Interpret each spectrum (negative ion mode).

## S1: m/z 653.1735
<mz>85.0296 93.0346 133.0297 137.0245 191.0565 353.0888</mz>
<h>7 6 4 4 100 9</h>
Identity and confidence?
C29H33O17-; most likely C29H34O17 as [M-H]-. No structure assigned. Confidence 0.74. Collision energy 27.5.
Peak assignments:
353.0888 C16H17O9-
191.0565 C7H11O6-
93.0346 C6H5O-
85.0296 C4H5O2-

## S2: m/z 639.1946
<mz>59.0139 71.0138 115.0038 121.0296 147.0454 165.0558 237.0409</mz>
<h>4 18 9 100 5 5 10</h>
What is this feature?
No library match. Candidate ion formulas, none certain: C29H35O16- 0.58. If right, neutral C29H36O16, [M-H]-. Under C29H35O16-: fragments: 237.0409 C11H9O6-, 165.0558 C9H9O3-, 147.0454 C9H7O2-, 121.0296 C7H5O2-, 115.0038 C4H3O4-, 71.0138 C3H3O2-. Collision energy 27.5.

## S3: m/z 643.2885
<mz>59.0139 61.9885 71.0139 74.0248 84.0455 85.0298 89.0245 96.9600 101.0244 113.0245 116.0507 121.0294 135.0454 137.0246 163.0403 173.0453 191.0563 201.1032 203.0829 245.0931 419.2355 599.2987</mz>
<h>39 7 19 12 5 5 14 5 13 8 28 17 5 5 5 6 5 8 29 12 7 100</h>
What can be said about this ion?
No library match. No formula scored well. Precursor loses CO2 to 599.2987. Low-mass fragments fit 116.0507 C8H6N-, 113.0245 C5H5O3-, 101.0244 C4H5O3-, 89.0245 C3H5O3-, 85.0298 C4H5O2-, 74.0248 C2H4NO2-, 71.0139 C3H3O2-, 59.0139 C2H3O2-. Collision energy 27.5.

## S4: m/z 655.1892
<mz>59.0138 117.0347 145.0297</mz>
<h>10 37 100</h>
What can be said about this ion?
[M-H]- of C29H36O17; a weak lead is CC(=O)OCC1OC(CO)(OC2OC(COC(C)=O)C(OC(C)=O)C(OC(C)=O)C2O)C(OC(=O)C=Cc2ccc(O)cc2)C1O or something close to it. Confidence 0.51. Collision energy 27.5.
Peak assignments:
145.0297 C9H5O2-
117.0347 C8H5O-
59.0138 C2H3O2-

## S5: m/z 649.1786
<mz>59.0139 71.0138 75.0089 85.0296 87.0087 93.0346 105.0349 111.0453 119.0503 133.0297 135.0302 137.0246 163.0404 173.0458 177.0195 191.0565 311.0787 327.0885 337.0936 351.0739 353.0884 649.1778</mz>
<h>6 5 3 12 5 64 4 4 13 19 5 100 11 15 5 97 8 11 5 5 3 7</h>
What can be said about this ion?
Tentative composition C30H33O16-. Confidence 0.57. Collision energy 27.5.
Peak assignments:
649.1778 precursor
351.0739 C16H15O9-
337.0936 C16H17O8-
327.0885 C18H15O6-
311.0787 C14H15O8-
191.0565 C7H11O6-
177.0195 C9H5O4-
173.0458 C7H9O5-
163.0404 C9H7O3-
137.0246 C7H5O3-
135.0302 C4H7O5-
133.0297 C8H5O2-
119.0503 C8H7O-
111.0453 C6H7O2-
93.0346 C6H5O-
87.0087 C3H3O3-
85.0296 C4H5O2-
71.0138 C3H3O2-
59.0139 C2H3O2-

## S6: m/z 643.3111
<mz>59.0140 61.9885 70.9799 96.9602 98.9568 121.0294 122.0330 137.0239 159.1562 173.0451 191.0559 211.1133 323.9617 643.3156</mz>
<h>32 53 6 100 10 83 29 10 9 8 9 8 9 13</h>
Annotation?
Tentative composition C35H47O11-. Some main peaks are unassigned, so the spectrum may be mixed. Collision energy 27.5.

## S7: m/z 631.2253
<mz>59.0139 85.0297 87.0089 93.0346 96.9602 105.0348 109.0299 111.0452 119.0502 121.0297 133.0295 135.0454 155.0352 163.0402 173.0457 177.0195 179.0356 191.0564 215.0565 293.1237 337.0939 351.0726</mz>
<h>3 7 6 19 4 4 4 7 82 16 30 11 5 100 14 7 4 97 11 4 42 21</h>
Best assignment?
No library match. Candidate ion formulas, none certain: C28H39O16- 0.79. Under C28H39O16-: fragment formulas: 351.0726 C16H15O9-, 337.0939 C16H17O8-, 215.0565 C9H11O6-, 191.0564 C7H11O6-, 179.0356 C9H7O4-, 177.0195 C9H5O4-, 173.0457 C7H9O5-, 163.0402 C9H7O3-, 155.0352 C7H7O4-, 135.0454 C8H7O2-, 133.0295 C8H5O2-, 121.0297 C7H5O2-, 119.0502 C8H7O-, 111.0452 C6H7O2-, 109.0299 C6H5O2-, 105.0348 C7H5O-, 93.0346 C6H5O-, 87.0089 C3H3O3-, 85.0297 C4H5O2-. Collision energy 27.5.

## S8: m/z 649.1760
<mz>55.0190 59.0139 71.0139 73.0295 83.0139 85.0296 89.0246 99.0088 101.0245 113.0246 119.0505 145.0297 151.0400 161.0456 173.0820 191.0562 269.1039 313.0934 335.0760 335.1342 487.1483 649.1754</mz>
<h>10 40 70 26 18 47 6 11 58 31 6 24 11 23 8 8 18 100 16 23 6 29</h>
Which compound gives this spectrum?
Tentative composition C30H33O16-. Confidence 0.59. Collision energy 27.5.
Peak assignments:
649.1754 precursor
335.1342 C14H23O9-
313.0934 C14H17O8-
269.1039 C13H17O6-
191.0562 C7H11O6-
173.0820 C8H13O4-
161.0456 C6H9O5-
151.0400 C8H7O3-
145.0297 C9H5O2-
119.0505 C8H7O-
113.0246 C5H5O3-
101.0245 C4H5O3-
99.0088 C4H3O3-
89.0246 C3H5O3-
85.0296 C4H5O2-
83.0139 C4H3O2-
73.0295 C3H5O2-
71.0139 C3H3O2-
59.0139 C2H3O2-
55.0190 C3H3O-

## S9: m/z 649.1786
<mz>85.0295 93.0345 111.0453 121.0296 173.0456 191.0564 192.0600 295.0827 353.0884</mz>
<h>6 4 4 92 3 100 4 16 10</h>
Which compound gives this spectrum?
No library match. Candidate ion formulas, none certain: C30H33O16- 0.69. If right, neutral C30H34O16, [M-H]-. Under C30H33O16-: peaks explained: 353.0884 C16H17O9-, 295.0827 C14H15O7-, 191.0564 C7H11O6-, 121.0296 C7H5O2-, 93.0345 C6H5O-, 85.0295 C4H5O2-. Collision energy 27.5.

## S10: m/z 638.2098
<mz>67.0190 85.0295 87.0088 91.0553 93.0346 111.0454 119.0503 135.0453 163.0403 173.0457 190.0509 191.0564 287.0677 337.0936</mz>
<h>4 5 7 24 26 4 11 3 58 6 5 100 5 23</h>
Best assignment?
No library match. Candidate ion formulas, none certain: C29H36NO15- 0.79. If right, neutral C29H37NO15, [M-H]-. Under C29H36NO15-: fragment formulas: 337.0936 C16H17O8-, 191.0564 C7H11O6-, 190.0509 C10H8NO3-, 173.0457 C7H9O5-, 163.0403 C9H7O3-, 119.0503 C8H7O-, 111.0454 C6H7O2-, 93.0346 C6H5O-, 91.0553 C7H7-, 87.0088 C3H3O3-, 85.0295 C4H5O2-, 67.0190 C4H3O-. Collision energy 27.5.

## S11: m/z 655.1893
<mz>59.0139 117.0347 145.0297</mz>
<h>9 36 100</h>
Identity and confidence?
[M-H]- of C29H36O17; a weak lead is CC(=O)OCC1OC(CO)(OC2OC(COC(C)=O)C(OC(C)=O)C(OC(C)=O)C2O)C(OC(=O)C=Cc2ccc(O)cc2)C1O or something close to it. Class: Carboxylic acids and derivatives. Confidence 0.51. Collision energy 27.5.
Peak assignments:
145.0297 C9H5O2-
117.0347 C8H5O-
59.0139 C2H3O2-

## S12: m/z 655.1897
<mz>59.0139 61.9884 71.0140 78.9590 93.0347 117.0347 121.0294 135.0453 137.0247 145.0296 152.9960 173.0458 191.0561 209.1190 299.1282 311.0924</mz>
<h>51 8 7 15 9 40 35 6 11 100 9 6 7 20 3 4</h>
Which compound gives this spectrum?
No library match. No formula scored well. Low-mass fragments fit 173.0458 C7H9O5-, 93.0347 C6H5O-, 71.0140 C3H3O2-, 59.0139 C2H3O2-. Collision energy 27.5.

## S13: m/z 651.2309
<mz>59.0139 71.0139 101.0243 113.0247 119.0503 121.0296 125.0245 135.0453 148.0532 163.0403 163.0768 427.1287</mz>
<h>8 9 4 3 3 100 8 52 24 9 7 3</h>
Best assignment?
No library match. Candidate ion formulas, none certain: C31H39O15- 0.42. Low-mass fragments fit 125.0245 C6H5O3-, 71.0139 C3H3O2-, 59.0139 C2H3O2-. Collision energy 27.5.

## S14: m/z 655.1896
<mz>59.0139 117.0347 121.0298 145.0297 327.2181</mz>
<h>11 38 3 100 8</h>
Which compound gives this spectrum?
[M-H]- of C29H36O17; a weak lead is CC(=O)OCC1OC(CO)(OC2OC(COC(C)=O)C(OC(C)=O)C(OC(C)=O)C2O)C(OC(=O)C=Cc2ccc(O)cc2)C1O or something close to it. Confidence 0.51. Collision energy 27.5.
Peak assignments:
145.0297 C9H5O2-
117.0347 C8H5O-
59.0139 C2H3O2-

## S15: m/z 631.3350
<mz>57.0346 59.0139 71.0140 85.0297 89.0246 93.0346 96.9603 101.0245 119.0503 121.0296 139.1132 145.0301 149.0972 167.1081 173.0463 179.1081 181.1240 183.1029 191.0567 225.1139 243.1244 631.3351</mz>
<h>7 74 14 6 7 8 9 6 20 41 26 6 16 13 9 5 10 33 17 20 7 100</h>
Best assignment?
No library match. Candidate ion formulas, none certain: C31H51O13- 0.38; C30H52N2O10P- 0.13; C32H47N4O9- 0.09. Low-mass fragments fit 167.1081 C10H15O2-, 149.0972 C10H13O-, 139.1132 C9H15O-, 101.0245 C4H5O3-, 93.0346 C6H5O-, 89.0246 C3H5O3-, 85.0297 C4H5O2-, 71.0140 C3H3O2-, 59.0139 C2H3O2-, 57.0346 C3H5O-. Collision energy 27.5.

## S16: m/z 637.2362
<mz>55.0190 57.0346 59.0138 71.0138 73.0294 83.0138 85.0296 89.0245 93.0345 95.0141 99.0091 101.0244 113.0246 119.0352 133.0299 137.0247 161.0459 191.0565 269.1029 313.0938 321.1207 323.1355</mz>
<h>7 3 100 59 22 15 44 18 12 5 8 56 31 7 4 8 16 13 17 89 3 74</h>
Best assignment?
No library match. Candidate ion formulas, none certain: C27H41O17- 0.64. Under C27H41O17-: assigned ions: 323.1355 C13H23O9-, 313.0938 C14H17O8-, 269.1029 C13H17O6-, 191.0565 C7H11O6-, 161.0459 C6H9O5-, 137.0247 C7H5O3-, 119.0352 C4H7O4-, 113.0246 C5H5O3-, 101.0244 C4H5O3-, 99.0091 C4H3O3-, 95.0141 C5H3O2-, 93.0345 C6H5O-, 89.0245 C3H5O3-, 85.0296 C4H5O2-, 83.0138 C4H3O2-, 73.0294 C3H5O2-, 71.0138 C3H3O2-, 59.0138 C2H3O2-, 55.0190 C3H3O-. Collision energy 27.5.

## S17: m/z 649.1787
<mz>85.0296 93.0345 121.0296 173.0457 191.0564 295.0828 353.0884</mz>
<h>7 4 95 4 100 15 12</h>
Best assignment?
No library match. Candidate ion formulas, none certain: C30H33O16- 0.60. If right, neutral C30H34O16, [M-H]-. Under C30H33O16-: main product ions: 353.0884 C16H17O9-, 295.0828 C14H15O7-, 191.0564 C7H11O6-, 173.0457 C7H9O5-, 121.0296 C7H5O2-, 93.0345 C6H5O-, 85.0296 C4H5O2-. Collision energy 27.5.

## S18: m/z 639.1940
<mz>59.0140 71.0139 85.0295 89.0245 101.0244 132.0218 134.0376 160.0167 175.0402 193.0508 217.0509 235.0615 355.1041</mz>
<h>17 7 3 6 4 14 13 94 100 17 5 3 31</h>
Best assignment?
C29H35O16-; most likely C29H36O16 as [M-H]-. No structure assigned. Confidence 0.71. Collision energy 27.5.
Peak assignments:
355.1041 C16H19O9-
217.0509 C12H9O4-
193.0508 C10H9O4-
175.0402 C10H7O3-
134.0376 C8H6O2-•
89.0245 C3H5O3-
71.0139 C3H3O2-
59.0140 C2H3O2-

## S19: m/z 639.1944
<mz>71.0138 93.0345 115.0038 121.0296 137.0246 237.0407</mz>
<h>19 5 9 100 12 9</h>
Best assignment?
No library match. Candidate ion formulas, none certain: C29H35O16- 0.59. If right, neutral C29H36O16, [M-H]-. Under C29H35O16-: peaks explained: 237.0407 C11H9O6-, 137.0246 C7H5O3-, 121.0296 C7H5O2-, 115.0038 C4H3O4-, 93.0345 C6H5O-, 71.0138 C3H3O2-. Collision energy 27.5.

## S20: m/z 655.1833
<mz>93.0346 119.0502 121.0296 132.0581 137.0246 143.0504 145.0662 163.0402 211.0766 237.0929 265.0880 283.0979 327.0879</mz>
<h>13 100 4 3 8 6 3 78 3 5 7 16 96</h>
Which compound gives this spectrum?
The ion at 327.0879 would be the monomer if this is a proton-bound dimer. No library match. Candidate ion formulas, none certain: C36H31O12- 0.19. Low-mass fragments fit 93.0346 C6H5O-. Collision energy 27.5.

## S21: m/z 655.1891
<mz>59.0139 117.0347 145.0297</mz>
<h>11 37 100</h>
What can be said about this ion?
[M-H]- of C29H36O17; a weak lead is CC(=O)OCC1OC(CO)(OC2OC(COC(C)=O)C(OC(C)=O)C(OC(C)=O)C2O)C(OC(=O)C=Cc2ccc(O)cc2)C1O or something close to it. Confidence 0.51. Collision energy 27.5.
Peak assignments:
145.0297 C9H5O2-
117.0347 C8H5O-
59.0139 C2H3O2-

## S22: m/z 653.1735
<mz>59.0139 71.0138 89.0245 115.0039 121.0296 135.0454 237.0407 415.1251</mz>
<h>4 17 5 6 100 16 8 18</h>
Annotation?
Tentative composition C29H33O17-. Confidence 0.81. Collision energy 27.5.
Peak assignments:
415.1251 C18H23O11-
237.0407 C11H9O6-
135.0454 C8H7O2-
121.0296 C7H5O2-
115.0039 C4H3O4-
89.0245 C3H5O3-
71.0138 C3H3O2-

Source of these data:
Source given for the study: Prunus persica
MS platform: Q Exactive
Study: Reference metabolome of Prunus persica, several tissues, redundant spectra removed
